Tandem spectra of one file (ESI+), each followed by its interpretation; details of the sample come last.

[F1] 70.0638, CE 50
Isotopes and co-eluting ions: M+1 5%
strong (>30%): 70.0650 [C4H8N+ (precursor)]
weak (<5%): 41.0385 [C3H5+] 43.0541 [C3H7+] 68.0495
ID: Ion formula probably C4H8N+. Confidence 0.88. It comes off at 750 s.

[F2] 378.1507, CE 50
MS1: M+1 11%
strong (>30%): 56.0494 [C3H6N+] 74.0600 [C3H8NO+] 84.0444 [C4H6NO+] 102.0552 [C4H8NO2+] 130.0499 [C5H8NO3+] 140.0708 [C7H10NO2+] 203.1022 [C8H15N2O4+]
medium (5-30%): 85.0287 [C4H5O2+] 101.0710 [C4H9N2O+] 112.0760 [C6H10NO+] 148.0604 [C5H10NO4+] 168.0656 [C8H10NO3+] 185.0923 [C8H13N2O3+] 200.8107 259.0915 [C10H15N2O6+]
ID: Tentatively Thr-Glu-Glu, CC(O)C(N)C(=O)NC(CCC(=O)O)C(=O)NC(CCC(=O)O)C(=O)O or a related isomer (C14H23N3O9, [M+H]+). Confidence 0.52. It comes off at 750 s.
Possible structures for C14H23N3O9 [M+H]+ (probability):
0.52 Thr-Glu-Glu, CC(O)C(N)C(=O)NC(CCC(=O)O)C(=O)NC(CCC(=O)O)C(=O)O
0.48 not listed

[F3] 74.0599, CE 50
strong (>30%): 56.0494 [C3H6N+] 57.0334 [C3H5O+] 74.0600 [C3H8NO+ (precursor)]
medium (5-30%): 42.3945 58.0703
ID: C3H8NO+; most likely C3H7NO as [M+H]+. No structure assigned. Confidence 0.79. It comes off at 751 s.
Possible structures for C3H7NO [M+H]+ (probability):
0.28 2-aminoprop-2-en-1-ol, C=C(N)CO
0.13 Propanamide, CCC(N)=O
0.09 Aminoacetone, CC(=O)CN
0.08 N-Methylacetamide, CNC(C)=O
0.42 not listed

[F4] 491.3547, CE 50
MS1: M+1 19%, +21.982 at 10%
strong (>30%): 55.0720 70.0651 [C4H8N+] 84.0808 [C5H10N+] 130.0188 392.4601
ID: C22H47N6O6+; most likely C11H23N3O3 as [2M+H]+. No structure assigned. Another ion of the same compound would help confirm this. Confidence 0.83. It comes off at 752 s.

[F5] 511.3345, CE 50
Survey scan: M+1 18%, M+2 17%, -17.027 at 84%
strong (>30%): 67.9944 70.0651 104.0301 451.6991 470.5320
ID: Composition C23H43N8O5+; not identified further. Another ion of the same compound would help confirm this. Some main peaks are unassigned, so the spectrum may be mixed. It comes off at 752 s.

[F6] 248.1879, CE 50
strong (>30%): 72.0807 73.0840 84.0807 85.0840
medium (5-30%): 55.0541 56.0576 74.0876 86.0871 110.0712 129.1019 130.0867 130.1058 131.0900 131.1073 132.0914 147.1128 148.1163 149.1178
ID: C11H24N3O3+; most likely C11H23N3O3 as [M+H]+. No structure assigned. What was isolated is the M+2 isotope of that ion. Confidence 0.75. The spectrum may be mixed. It comes off at 752 s.

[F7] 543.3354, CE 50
strong (>30%): 70.0651 [C4H8N+]
medium (5-30%): 101.9544 247.2640 340.8100
ID: C22H43N10O6+; most likely C11H21N5O3 as [2M+H]+. No structure assigned. Another ion of the same compound would help confirm this. Confidence 0.89. It comes off at 752 s.

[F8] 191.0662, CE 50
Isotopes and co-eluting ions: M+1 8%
strong (>30%): 70.0285 [C3H4NO+] 74.0235 [C2H4NO2+] 76.0393 [C2H6NO2+]
medium (5-30%): 44.0493 [C2H6N+] 145.0607 [C5H9N2O3+]
ID: Tentatively H-ASP(GLY-OH)-OH, NC(CC(=O)NCC(=O)O)C(=O)O (C6H10N2O5, [M+H]+). Class: Carboxylic acids and derivatives. Confidence 0.58. It comes off at 753 s.
Possible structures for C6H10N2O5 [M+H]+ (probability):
0.58 H-ASP(GLY-OH)-OH, NC(CC(=O)NCC(=O)O)C(=O)O
0.08 NC(CC(=O)O)C(=O)NCC(=O)O
0.34 not listed

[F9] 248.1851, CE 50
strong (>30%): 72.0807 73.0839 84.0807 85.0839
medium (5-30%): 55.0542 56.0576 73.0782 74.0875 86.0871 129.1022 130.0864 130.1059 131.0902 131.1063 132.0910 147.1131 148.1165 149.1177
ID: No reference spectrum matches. Formula: undetermined. Small ions: 131.1063 C7H15O2+, 130.0864 C6H12NO2+, 84.0807 C5H10N+, 72.0807 C4H10N+, 55.0542 C4H7+. Commonly read as 84.0807 (lysine or pipecolate immonium), though other structures fit. It comes off at 753 s.

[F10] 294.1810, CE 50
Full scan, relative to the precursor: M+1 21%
strong (>30%): 84.0806 [C5H10N+]
weak (<5%): 56.0493 [C3H6N+] 129.1022 [C6H13N2O+]
ID: Tentatively Lysylphenylalanine, NCCCCC(N)C(=O)NC(Cc1ccccc1)C(=O)O or a related isomer (C15H23N3O3, [M+H]+). Confidence 0.53. It comes off at 753 s.
Possible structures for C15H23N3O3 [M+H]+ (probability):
0.35 Lysylphenylalanine, NCCCCC(N)C(=O)NC(Cc1ccccc1)C(=O)O
0.06 phenylalanyllysine, NCCCCC(NC(=O)C(N)Cc1ccccc1)C(=O)O
0.59 not listed

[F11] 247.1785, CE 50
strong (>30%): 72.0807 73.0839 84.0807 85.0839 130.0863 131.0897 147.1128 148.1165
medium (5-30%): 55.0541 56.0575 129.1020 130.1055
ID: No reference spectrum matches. Formula: undetermined. Small ions: 130.0863 C6H12NO2+, 129.1020 C6H13N2O+, 84.0807 C5H10N+, 72.0807 C4H10N+, 55.0541 C4H7+. Commonly read as 84.0807 (lysine or pipecolate immonium), though other structures fit. The spectrum may be mixed. It comes off at 753 s.

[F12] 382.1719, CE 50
strong (>30%): 70.0650 [C4H8N+] 110.0711 [C5H8N3+]
medium (5-30%): 84.0811 [C5H10N+] 111.8993 139.9767 162.1026 [C9H12N3+] 176.0818 [C9H10N3O+] 235.1188 [C11H15N4O2+] 239.1160 285.1196 [C11H17N4O5+] 363.3584
ID: Tentatively O=C(O)CCC(NC(=O)C(Cc1cnc[nH]1)NC(=O)C1CCCN1)C(=O)O or a related isomer (C16H23N5O6, [M+H]+). Class: Polypeptides. Confidence 0.65. It comes off at 753 s.
Possible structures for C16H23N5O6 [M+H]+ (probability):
0.65 O=C(O)CCC(NC(=O)C(Cc1cnc[nH]1)NC(=O)C1CCCN1)C(=O)O
0.35 not listed

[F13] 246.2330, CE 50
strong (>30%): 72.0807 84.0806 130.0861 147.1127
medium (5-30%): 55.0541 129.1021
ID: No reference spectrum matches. Formula: undetermined. The spectrum may be mixed. It comes off at 754 s.

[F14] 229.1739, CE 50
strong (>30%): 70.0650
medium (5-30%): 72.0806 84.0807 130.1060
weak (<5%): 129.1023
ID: C11H22N3O2+; most likely C11H21N3O2 as [M+H]+. No structure assigned. What was isolated is the M+1 isotope of that ion. Confidence 0.78. The spectrum may be mixed. It comes off at 754 s.

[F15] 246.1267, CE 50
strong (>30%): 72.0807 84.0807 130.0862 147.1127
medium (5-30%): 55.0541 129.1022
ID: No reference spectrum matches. Ranked ion formulas (unconfirmed): C10H20N3O2S+ (score 0.83, explains 93%). The first would be C10H19N3O2S as [M+H]+. Under C10H20N3O2S+: fragments: 147.1127 C6H15N2O2+, 130.0862 C6H12NO2+, 129.1022 C6H13N2O+, 84.0807 C5H10N+, 72.0807 C4H10N+, 55.0541 C4H7+. The spectrum may be mixed. It comes off at 755 s.

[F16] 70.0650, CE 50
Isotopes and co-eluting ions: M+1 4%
strong (>30%): 70.0651 [C4H8N+ (precursor)]
weak (<5%): 41.0385 [C3H5+] 43.0541 [C3H7+] 68.0494
ID: Composition C4H8N+; not identified further. May be an in-source fragment. Confidence 0.99. It comes off at 756 s.

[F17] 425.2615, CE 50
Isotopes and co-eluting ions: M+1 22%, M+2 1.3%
strong (>30%): 110.0712 [C5H8N3+]
medium (5-30%): 60.0555 70.0651 [C4H8N+] 83.0603 [C4H7N2+] 86.0963 [C5H12N+] 93.0450 [C5H5N2+] 175.1188 [C6H15N4O2+] 178.1337 [C10H16N3+] 223.1554 [C11H19N4O+] 251.1499 [C12H19N4O2+] 425.2625 [C18H33N8O4+ (precursor)]
weak (<5%): 95.0601 [C5H7N2+] 116.0705 [C5H10NO2+]
ID: Tentatively CC(C)CC(NC(=O)C(N)Cc1cnc[nH]1)C(=O)NC(CCCN=C(N)N)C(=O)O or a related isomer (C18H32N8O4, [M+H]+). Confidence 0.53. It comes off at 756 s.
Possible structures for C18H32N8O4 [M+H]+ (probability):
0.17 CC(C)CC(NC(=O)C(N)Cc1cnc[nH]1)C(=O)NC(CCCN=C(N)N)C(=O)O
0.11 histidylisoleucylarginine, CCC(C)C(NC(=O)C(N)Cc1cnc[nH]1)C(=O)NC(CCCN=C(N)N)C(=O)O
0.72 not listed

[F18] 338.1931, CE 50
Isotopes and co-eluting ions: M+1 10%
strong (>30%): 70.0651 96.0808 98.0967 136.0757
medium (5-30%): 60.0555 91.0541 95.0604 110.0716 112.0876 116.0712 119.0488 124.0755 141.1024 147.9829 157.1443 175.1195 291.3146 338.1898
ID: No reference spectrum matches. Ranked ion formulas (unconfirmed): C14H24N7O3+ (score 0.27, explains 72%). Small ions: 157.1443 C7H17N4+, 141.1024 C7H13N2O+, 136.0757 C8H10NO+, 124.0755 C7H10NO+, 119.0488 C8H7O+, 110.0716 C5H8N3+, 98.0967 C6H12N+, 96.0808 C6H10N+, 95.0604 C5H7N2+, 91.0541 C7H7+, 70.0651 C4H8N+. Commonly read as 136.0757 (tyrosine immonium), 110.0716 (histidine immonium), 91.0541 (benzyl or tropylium), though other structures fit. It comes off at 756 s.

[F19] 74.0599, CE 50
strong (>30%): 56.0494 [C3H6N+] 57.0334 [C3H5O+] 74.0600 [C3H8NO+ (precursor)]
medium (5-30%): 51.3742
ID: C3H8NO+; most likely C3H7NO as [M+H]+. No structure assigned. Confidence 0.89. It comes off at 756 s.
Possible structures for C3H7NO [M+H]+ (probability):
0.39 Aminoacetone, CC(=O)CN
0.09 Propanamide, CCC(N)=O
0.03 2-aminoprop-2-en-1-ol, C=C(N)CO
0.49 not listed

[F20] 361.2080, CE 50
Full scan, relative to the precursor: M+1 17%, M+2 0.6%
strong (>30%): 84.0807 [C5H10N+] 129.1021 [C6H13N2O+]
medium (5-30%): 72.0807 [C4H10N+] 183.1490 [C10H19N2O+]
ID: Tentatively Lys-Val-Asp, CC(C)C(NC(=O)C(N)CCCCN)C(=O)NC(CC(=O)O)C(=O)O or a related isomer (C15H28N4O6, [M+H]+). Confidence 0.52. It comes off at 757 s.
Possible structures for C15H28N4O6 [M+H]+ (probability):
0.46 Lys-Val-Asp, CC(C)C(NC(=O)C(N)CCCCN)C(=O)NC(CC(=O)O)C(=O)O
0.54 not listed

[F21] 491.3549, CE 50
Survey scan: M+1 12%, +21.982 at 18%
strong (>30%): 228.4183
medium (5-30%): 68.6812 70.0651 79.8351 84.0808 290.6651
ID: Ion formula probably C22H47N6O6+. Another ion of the same compound would help confirm this. Some main peaks are unassigned, so the spectrum may be mixed. It comes off at 757 s.

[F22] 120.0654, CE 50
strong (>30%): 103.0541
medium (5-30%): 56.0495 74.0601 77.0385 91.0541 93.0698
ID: Composition C4H10NO3+; not identified further. The spectrum may be mixed. It comes off at 758 s.

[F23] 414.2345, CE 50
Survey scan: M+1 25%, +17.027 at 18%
strong (>30%): 70.0650 [C4H8N+] 86.0601 [C4H8NO+]
medium (5-30%): 72.0805 [C4H10N+] 84.0807 [C5H10N+] 127.0862 [C6H11N2O+] 129.1025 [C6H13N2O+] 143.0819 [C6H11N2O2+] 147.1120 [C6H15N2O2+] 155.0813 [C7H11N2O2+] 244.1661 [C11H22N3O3+] 301.1878 414.2350 [C18H32N5O6+ (precursor)]
ID: Tentatively NCCCCC(NC(=O)C1CCCN1C(=O)CNC(=O)C1CC(O)CN1)C(=O)O or a related isomer (C18H31N5O6, [M+H]+). Confidence 0.68. It comes off at 758 s.
Possible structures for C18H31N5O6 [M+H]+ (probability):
0.68 NCCCCC(NC(=O)C1CCCN1C(=O)CNC(=O)C1CC(O)CN1)C(=O)O
0.32 not listed

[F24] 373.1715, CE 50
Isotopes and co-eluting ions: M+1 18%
strong (>30%): 70.0650 [C4H8N+] 84.0806 [C5H10N+] 129.1022 [C6H13N2O+]
medium (5-30%): 56.0496 [C3H6N+] 71.0686 84.0442 [C4H6NO+] 86.0965 [C5H12N+] 127.0868 [C6H11N2O+] 130.0860 [C6H12NO2+] 147.1126 [C6H15N2O2+] 226.1204 245.1681 302.1888 373.1769
weak (<5%): 85.0840 113.8656 244.1682 253.1204
ID: C15H25N4O7+; most likely C15H24N4O7 as [M+H]+. No structure assigned. Confidence 0.87. It comes off at 759 s.
Possible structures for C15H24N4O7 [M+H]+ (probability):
0.17 PyroGlu-Asp-Lys, NCCCCC(NC(=O)C(CC(=O)O)NC(=O)C1CCC(=O)N1)C(=O)O
0.83 not listed

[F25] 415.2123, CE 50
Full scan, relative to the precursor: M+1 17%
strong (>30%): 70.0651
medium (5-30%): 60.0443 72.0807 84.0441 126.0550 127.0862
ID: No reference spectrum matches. Ranked ion formulas (unconfirmed): C25H27N4O2+ (score 0.83, explains 100%). The first would be C25H26N4O2 as [M+H]+. Under C25H27N4O2+: fragments: 127.0862 C6H11N2O+, 126.0550 C6H8NO2+, 84.0441 C4H6NO+, 72.0807 C4H10N+, 70.0651 C4H8N+, 60.0443 C2H6NO+. It comes off at 759 s.

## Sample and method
Organism or sample type: Escherichia coli
MS platform: Thermo Orbitrap Exploris 240
Material: culture supernatant
Strain: clinical isolate
Dose: 4x MIC
Time: 4 h
Project: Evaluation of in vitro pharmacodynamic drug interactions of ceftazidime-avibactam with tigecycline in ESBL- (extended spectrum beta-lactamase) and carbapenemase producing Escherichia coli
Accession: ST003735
